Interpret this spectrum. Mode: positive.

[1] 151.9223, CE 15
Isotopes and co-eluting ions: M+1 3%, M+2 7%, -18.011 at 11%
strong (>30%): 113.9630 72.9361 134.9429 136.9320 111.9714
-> Likely inorganic or metal-containing ion. RT 0.5 min.

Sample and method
MS platform: Waters SYNAPT G2-S
